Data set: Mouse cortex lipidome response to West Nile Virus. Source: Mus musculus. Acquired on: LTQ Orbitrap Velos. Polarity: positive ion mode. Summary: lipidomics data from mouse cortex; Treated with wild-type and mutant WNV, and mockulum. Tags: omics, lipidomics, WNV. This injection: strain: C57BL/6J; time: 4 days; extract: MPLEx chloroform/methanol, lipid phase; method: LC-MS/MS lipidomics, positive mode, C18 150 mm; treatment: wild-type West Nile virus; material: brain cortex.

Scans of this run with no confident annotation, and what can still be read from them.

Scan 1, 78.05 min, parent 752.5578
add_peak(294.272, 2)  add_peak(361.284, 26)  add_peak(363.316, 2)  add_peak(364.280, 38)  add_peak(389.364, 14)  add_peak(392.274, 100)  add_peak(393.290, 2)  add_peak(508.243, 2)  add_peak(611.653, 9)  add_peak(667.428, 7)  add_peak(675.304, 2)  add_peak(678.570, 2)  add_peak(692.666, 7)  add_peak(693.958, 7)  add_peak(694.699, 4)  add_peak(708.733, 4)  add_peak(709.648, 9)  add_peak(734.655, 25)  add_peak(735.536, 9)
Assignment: Ion formula probably C43H79NO7P+. This scan alone may not settle the call.

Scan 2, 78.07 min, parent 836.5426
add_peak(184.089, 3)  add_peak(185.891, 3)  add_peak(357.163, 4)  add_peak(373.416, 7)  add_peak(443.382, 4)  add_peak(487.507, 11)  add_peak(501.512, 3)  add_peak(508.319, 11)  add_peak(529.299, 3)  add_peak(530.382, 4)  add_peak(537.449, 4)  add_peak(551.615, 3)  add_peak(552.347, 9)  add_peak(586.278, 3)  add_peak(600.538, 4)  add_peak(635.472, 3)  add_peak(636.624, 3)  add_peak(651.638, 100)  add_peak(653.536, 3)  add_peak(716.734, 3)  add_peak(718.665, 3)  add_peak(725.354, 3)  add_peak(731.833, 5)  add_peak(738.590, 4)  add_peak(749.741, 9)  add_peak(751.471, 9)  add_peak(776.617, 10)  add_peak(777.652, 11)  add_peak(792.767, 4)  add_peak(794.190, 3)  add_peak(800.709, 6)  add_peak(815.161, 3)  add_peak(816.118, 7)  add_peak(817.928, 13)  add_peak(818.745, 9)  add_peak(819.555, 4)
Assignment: Ion formula probably C46H79NO10P+. This scan alone may not settle the call.

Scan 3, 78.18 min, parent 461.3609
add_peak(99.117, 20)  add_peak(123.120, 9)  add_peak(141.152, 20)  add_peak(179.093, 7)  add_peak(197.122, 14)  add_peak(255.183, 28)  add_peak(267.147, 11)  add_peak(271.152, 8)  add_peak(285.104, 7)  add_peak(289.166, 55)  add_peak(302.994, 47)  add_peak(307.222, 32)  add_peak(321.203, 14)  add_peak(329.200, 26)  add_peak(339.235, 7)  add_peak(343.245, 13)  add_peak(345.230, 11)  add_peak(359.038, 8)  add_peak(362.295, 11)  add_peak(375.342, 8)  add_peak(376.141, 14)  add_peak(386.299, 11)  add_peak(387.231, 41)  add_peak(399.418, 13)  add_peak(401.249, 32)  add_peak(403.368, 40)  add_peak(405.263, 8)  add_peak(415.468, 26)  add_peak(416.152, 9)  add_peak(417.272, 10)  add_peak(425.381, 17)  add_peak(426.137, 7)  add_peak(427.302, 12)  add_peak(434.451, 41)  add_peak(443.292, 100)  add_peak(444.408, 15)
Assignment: Ion formula probably C29H49O4+. This scan alone may not settle the call. Much of the strong signal is not assigned to this ion.

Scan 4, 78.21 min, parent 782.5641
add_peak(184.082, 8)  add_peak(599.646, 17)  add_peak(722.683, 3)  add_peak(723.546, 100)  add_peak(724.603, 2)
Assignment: Ion formula probably C42H82NNaO8P+. Much of the strong signal is not assigned to this ion.

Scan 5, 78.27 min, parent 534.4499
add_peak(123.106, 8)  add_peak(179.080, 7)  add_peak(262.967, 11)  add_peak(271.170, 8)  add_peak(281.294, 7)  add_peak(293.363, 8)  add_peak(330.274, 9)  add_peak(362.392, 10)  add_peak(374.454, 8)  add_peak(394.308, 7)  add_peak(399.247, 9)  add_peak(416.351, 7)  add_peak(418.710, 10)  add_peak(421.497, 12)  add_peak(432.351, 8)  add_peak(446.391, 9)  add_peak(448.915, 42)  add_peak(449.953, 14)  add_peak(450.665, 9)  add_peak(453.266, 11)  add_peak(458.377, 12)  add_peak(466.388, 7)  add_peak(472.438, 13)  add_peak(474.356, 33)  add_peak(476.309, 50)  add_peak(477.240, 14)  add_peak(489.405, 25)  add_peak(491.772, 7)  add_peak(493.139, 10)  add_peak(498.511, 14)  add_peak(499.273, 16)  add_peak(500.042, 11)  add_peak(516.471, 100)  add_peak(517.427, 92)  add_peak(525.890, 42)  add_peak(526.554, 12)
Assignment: Ion formula probably C33H60NO4+.

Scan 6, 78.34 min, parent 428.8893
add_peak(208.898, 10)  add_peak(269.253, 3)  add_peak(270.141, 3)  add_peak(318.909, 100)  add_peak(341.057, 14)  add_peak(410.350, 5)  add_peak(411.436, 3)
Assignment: Reads as inorganic or metal-containing ion.

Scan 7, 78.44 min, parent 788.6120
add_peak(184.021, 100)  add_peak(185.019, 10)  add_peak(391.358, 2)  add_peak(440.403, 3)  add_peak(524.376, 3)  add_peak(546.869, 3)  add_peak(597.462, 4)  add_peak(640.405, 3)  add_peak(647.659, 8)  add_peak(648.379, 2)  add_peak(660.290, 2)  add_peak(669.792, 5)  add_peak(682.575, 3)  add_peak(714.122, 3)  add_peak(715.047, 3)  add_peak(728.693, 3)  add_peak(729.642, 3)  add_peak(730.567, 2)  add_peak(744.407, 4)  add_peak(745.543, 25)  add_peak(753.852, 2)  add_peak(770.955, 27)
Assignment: Ion formula probably C44H87NO8P+. This scan alone may not settle the call.

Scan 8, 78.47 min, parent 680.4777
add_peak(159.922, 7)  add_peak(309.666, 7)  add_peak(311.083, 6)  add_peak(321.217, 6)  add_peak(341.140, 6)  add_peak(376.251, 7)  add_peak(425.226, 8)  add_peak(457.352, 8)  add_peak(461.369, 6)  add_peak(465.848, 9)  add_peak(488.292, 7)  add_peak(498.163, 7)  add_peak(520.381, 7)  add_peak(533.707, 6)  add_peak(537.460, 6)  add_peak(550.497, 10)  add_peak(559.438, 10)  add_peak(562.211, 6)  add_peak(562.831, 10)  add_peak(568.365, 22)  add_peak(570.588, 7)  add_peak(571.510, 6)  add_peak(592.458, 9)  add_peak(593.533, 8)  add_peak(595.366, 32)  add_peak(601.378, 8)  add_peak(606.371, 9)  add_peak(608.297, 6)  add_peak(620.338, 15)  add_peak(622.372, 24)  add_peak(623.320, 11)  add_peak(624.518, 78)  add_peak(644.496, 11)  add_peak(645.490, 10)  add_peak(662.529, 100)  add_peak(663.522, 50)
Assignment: Ion formula probably C42H67NO4P+. Another ion of the same compound would help confirm this.
